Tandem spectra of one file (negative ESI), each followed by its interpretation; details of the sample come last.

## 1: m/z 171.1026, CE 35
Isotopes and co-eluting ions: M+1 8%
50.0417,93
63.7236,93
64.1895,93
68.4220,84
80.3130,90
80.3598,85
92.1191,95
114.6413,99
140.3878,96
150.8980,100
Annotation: The ion is C9H15O3-. Much of the strong signal is not assigned to this ion. Observed at 17.8 min.

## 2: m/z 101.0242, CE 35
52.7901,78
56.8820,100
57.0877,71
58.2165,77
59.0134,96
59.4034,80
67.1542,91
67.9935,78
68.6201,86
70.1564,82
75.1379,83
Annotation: The ion is C4H5O3-. This scan alone may not settle the call. Much of the strong signal is not assigned to this ion. Observed at 17.9 min.

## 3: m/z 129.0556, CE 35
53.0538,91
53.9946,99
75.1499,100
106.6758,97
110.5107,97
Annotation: The ion is C6H9O3-. This scan alone may not settle the call. Much of the strong signal is not assigned to this ion. Observed at 17.9 min.

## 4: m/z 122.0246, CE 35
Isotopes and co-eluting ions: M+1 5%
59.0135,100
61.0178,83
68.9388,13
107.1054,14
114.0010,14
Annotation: Ion formula probably C6H4NO2-. Observed at 17.9 min.

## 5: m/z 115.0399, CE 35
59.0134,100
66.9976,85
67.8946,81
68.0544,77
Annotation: Ion formula probably C5H7O3-. Much of the strong signal is not assigned to this ion. The spectrum may be mixed. Observed at 17.8 min.

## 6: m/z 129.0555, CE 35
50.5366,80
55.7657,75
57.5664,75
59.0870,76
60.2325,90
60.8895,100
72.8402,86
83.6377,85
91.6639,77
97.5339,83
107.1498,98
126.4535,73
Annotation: The ion is C6H9O3-. This scan alone may not settle the call. Much of the strong signal is not assigned to this ion. Observed at 17.8 min.

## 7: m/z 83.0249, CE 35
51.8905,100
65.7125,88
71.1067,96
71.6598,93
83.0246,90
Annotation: Ion formula probably C3H3N2O-. This scan alone may not settle the call. Much of the strong signal is not assigned to this ion. Observed at 17.9 min.

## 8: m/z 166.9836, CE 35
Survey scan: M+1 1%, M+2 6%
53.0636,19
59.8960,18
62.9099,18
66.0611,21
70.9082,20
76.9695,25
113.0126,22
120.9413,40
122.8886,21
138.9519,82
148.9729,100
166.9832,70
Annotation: Likely inorganic or metal-containing ion. (p = 0.80). Observed at 17.8 min.

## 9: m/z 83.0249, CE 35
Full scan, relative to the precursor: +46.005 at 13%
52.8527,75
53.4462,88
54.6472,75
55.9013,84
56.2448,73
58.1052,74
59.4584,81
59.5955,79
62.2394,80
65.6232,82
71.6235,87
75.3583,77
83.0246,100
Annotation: Ion formula probably C3H3N2O-. This scan alone may not settle the call. Much of the strong signal is not assigned to this ion. Observed at 17.8 min.

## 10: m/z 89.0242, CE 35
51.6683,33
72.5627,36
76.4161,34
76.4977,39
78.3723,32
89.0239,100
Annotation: The ion is C3H5O3-. May be an in-source fragment. Much of the strong signal is not assigned to this ion. Observed at 17.8 min.

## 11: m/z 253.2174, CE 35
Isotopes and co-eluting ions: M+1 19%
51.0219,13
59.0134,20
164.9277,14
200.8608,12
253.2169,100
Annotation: Ion formula probably C16H29O2-. Observed at 17.9 min.

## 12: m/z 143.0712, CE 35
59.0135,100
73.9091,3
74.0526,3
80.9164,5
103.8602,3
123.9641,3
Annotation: Ion formula probably C7H11O3-. (p = 0.79) The spectrum may be mixed. Observed at 17.8 min.
Peak formulas, by exact mass: 59.0135 C2H3O2-

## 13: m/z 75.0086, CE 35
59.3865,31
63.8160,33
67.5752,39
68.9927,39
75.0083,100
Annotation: Ion formula probably C2H3O3-. This scan alone may not settle the call. Much of the strong signal is not assigned to this ion. Observed at 17.9 min.

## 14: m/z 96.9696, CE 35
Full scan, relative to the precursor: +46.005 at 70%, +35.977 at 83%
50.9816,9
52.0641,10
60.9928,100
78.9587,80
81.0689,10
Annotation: Ion CH2ClO3-, likely [M-H]- of CH3ClO3; structure open. This scan alone may not settle the call. (p = 0.80). Observed at 17.9 min.
Structure candidates, most likely first: chloromethanetriol, OC(O)(O)Cl as [M-H]- (28%); Carbonic acid, O=C(O)O as [M+Cl]- (5%); not listed (67%)
Peak formulas, by exact mass: 60.9928 CHO3-; 78.9587 CClO2-

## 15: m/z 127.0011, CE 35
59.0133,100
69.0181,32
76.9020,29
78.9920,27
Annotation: Ion C3H4NaO4-, likely [M+Na-2H]- of C3H6O4; structure open. This ion alone may not settle the call. (p = 0.86). Observed at 17.9 min.
Peak formulas, by exact mass: 59.0133 C2H3O2-

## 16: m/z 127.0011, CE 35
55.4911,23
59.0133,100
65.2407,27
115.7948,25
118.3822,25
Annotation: The ion is C3H4NaO4-. This ion alone may not settle the call. Much of the strong signal is not assigned to this ion. Observed at 17.8 min.

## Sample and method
Organism: Vibrio cholerae
MS platform: Thermo Fusion Orbitrap
Strain: N16961 background
Material: bacterial cells
Method: hilic neg
Sample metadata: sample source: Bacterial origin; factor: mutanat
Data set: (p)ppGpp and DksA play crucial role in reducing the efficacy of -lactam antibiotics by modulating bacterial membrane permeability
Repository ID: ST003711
